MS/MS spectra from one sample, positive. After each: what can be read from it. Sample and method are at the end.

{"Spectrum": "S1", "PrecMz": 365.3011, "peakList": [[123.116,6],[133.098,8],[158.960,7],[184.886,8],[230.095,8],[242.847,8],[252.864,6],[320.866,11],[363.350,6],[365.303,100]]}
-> Ion formula probably C21H42NaO3+. This ion alone may not settle the call. Eluted at 8.0 min.

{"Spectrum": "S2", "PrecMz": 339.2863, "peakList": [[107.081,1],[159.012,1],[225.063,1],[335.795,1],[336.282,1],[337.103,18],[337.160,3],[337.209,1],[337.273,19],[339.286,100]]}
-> Ion formula probably C21H39O3+. This scan alone may not settle the call. Eluted at 7.4 min.

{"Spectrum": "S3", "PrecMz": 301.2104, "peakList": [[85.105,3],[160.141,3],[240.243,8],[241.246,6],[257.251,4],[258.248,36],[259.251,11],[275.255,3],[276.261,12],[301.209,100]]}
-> Unassigned. Eluted at 7.5 min.

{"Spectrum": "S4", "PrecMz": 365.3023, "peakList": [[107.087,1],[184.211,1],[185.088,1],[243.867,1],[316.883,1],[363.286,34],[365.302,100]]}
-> Ion formula probably C23H41O3+. This scan alone may not settle the call. Eluted at 7.5 min.

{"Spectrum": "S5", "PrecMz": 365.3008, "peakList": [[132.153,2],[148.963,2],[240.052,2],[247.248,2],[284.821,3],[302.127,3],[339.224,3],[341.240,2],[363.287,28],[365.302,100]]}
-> Ion formula probably C23H41O3+. This scan alone may not settle the call. Eluted at 7.5 min.

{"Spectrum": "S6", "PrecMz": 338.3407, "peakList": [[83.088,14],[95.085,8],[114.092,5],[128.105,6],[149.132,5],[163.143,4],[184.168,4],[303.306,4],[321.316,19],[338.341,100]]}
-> Composition C22H44NO+; not identified further. This scan alone may not settle the call. Eluted at 8.3 min.

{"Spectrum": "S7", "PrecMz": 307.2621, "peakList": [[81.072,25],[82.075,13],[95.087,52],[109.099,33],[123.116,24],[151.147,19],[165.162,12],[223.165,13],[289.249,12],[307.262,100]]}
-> Composition C20H35O2+; not identified further. This scan alone may not settle the call. Eluted at 7.3 min.

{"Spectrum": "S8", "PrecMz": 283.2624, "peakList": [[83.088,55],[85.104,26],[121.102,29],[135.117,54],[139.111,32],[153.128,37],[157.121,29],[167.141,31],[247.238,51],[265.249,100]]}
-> Composition C18H35O2+; not identified further. This scan alone may not settle the call. Eluted at 7.5 min.

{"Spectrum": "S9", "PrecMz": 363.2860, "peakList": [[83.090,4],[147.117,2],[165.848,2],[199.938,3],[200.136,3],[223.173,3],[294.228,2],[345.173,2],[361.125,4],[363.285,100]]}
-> Ion formula probably C21H40NaO3+. This ion alone may not settle the call. Eluted at 7.5 min.

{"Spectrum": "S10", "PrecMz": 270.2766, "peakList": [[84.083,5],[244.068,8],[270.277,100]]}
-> Composition C17H36NO+; not identified further. This scan alone may not settle the call. Eluted at 8.0 min.

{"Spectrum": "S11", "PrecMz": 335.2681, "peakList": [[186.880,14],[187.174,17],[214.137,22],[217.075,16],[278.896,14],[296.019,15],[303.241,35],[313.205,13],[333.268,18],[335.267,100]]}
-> Ion formula probably C20H35N2O2+. Eluted at 7.4 min.

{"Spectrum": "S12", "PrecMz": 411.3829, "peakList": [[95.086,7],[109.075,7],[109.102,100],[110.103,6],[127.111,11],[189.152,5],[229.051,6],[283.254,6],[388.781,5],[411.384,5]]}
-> Ion formula probably C26H51O3+. This scan alone may not settle the call. Eluted at 8.2 min.

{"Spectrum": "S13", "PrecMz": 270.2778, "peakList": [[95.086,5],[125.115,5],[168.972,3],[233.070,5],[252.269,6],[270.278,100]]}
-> Composition C17H36NO+; not identified further. Eluted at 8.0 min.

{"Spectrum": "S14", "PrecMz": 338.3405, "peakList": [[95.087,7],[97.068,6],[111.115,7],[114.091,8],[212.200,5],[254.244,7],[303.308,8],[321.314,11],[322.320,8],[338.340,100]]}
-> Likely the lipid FA 22:1 amide (C22H43NO, [M+H]+). Eluted at 8.3 min.

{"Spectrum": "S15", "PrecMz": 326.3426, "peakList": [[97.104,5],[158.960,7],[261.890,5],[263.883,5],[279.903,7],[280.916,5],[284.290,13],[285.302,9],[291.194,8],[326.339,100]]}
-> Ion formula probably C21H44NO+. This scan alone may not settle the call. Eluted at 8.3 min.

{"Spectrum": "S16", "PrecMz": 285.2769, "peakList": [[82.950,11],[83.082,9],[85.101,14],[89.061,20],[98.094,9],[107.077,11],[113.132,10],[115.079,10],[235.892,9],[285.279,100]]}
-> Likely formula C18H36O2 ([M+H]+, ion C18H37O2+). Eluted at 8.0 min.

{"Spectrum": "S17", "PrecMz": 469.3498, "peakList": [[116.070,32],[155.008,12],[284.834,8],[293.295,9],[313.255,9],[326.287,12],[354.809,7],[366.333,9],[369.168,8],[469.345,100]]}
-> Low-mass fragments fit 116.070 C5H10NO2+. Eluted at 8.0 min.

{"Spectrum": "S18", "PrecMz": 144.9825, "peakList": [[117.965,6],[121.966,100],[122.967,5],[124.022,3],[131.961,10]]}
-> Ion formula probably C5H2N2NaS+. This scan alone may not settle the call. Much of the strong signal is not assigned to this ion. Eluted at 8.3 min.

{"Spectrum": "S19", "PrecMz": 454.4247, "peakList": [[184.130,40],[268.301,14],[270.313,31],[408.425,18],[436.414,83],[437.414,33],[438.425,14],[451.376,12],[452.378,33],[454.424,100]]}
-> Composition C28H56NO3+; not identified further. This scan alone may not settle the call. Eluted at 8.2 min.

{"Spectrum": "S20", "PrecMz": 404.3144, "peakList": [[120.081,100,"C8H10N+"],[121.085,10],[132.988,9],[138.068,9],[166.085,90,"C9H12NO2+"],[184.073,8],[239.231,11],[307.260,8,"C20H35O2+ (C5H7NO lost)"],[370.007,12],[402.386,8]]}
-> Tentatively Phe-C16:0, CCCCCCCCCCCCCCCC(=O)NC(Cc1ccccc1)C(=O)O or a related isomer (C25H41NO3, [M+H]+). This scan alone may not settle the call. Eluted at 7.4 min.
Chance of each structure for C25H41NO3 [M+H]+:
46% Phe-C16:0, CCCCCCCCCCCCCCCC(=O)NC(Cc1ccccc1)C(=O)O
54% not listed

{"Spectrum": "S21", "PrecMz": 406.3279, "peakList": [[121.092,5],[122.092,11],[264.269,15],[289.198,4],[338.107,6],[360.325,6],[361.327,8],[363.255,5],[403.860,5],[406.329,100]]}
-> Composition C25H44NO3+; not identified further. This scan alone may not settle the call. Eluted at 7.6 min.

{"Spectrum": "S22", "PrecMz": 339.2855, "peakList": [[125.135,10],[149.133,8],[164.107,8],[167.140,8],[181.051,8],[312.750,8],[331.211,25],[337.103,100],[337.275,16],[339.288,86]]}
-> Ion formula probably C21H39O3+. This scan alone may not settle the call. Eluted at 7.4 min.

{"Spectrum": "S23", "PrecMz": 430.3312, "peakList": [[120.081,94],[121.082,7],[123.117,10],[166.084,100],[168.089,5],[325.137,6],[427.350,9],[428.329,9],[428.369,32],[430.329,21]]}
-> Composition C27H44NO3+; not identified further. This scan alone may not settle the call. Eluted at 7.6 min.

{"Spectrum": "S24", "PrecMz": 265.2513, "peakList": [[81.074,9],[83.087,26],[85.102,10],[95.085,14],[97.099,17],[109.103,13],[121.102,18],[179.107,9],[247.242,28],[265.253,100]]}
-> Likely formula C18H32O ([M+H]+, ion C18H33O+). Eluted at 7.6 min.

{"Spectrum": "S25", "PrecMz": 430.3317, "peakList": [[85.032,10],[120.081,89,"C8H10N+"],[137.062,7],[166.085,100,"C9H12NO2+"],[205.051,8],[241.031,8],[370.714,7],[428.364,7],[428.386,10],[430.335,21,"precursor"]]}
-> Composition C27H44NO3+; not identified further. This scan alone may not settle the call. Eluted at 7.5 min.

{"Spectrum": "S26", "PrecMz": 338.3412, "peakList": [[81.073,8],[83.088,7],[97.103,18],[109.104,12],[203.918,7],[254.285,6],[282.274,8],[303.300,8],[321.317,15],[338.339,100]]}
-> Composition C22H44NO+; not identified further. Eluted at 8.2 min.

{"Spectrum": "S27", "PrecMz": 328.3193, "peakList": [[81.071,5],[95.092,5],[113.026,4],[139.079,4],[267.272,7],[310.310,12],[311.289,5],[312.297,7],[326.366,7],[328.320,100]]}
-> Likely NAE 18:0, CCCCCCCCCCCCCCCCCC(=O)NCCO or a close isomer (C20H41NO2, [M+H]+). Eluted at 7.3 min.

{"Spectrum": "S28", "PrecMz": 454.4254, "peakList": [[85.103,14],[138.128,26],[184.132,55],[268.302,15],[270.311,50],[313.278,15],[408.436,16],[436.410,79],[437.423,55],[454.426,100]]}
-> Ion formula probably C28H56NO3+. Eluted at 8.2 min.

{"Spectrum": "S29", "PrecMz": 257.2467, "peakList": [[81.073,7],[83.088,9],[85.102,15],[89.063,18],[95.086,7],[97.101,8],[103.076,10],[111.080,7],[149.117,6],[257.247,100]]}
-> Composition C16H33O2+; not identified further. Eluted at 7.4 min.

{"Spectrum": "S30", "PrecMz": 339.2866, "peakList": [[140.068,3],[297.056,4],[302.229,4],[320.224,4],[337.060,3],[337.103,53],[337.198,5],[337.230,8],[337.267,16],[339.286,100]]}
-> Ion formula probably C21H39O3+. This scan alone may not settle the call. Eluted at 7.4 min.

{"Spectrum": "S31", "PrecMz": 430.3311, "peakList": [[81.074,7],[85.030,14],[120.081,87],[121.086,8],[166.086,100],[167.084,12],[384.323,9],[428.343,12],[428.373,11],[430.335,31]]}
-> Composition C27H44NO3+; not identified further. Eluted at 7.5 min.

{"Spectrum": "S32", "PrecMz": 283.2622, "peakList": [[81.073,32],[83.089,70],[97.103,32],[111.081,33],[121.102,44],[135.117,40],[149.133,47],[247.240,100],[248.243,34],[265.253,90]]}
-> Composition C18H35O2+; not identified further. This scan alone may not settle the call. Eluted at 7.6 min.

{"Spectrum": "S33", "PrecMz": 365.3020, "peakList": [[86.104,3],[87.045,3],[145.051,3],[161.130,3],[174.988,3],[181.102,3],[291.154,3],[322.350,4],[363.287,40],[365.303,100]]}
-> Ion formula probably C23H41O3+. This scan alone may not settle the call. Eluted at 7.5 min.

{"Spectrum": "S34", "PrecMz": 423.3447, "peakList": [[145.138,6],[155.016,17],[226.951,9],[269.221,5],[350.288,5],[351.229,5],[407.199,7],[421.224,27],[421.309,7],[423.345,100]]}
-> Ion formula probably C24H48NaO4+. This ion alone may not settle the call. Eluted at 7.7 min.

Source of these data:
Organism or sample type: Homo sapiens
Acquired on: impact
Clinical group: healthy
Extract: ethanol-water (9:1)
Method: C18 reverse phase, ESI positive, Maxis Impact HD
Material: feces
Time: day 2
Project: Malawi Legume Study
Keywords: Stool, metabolomics
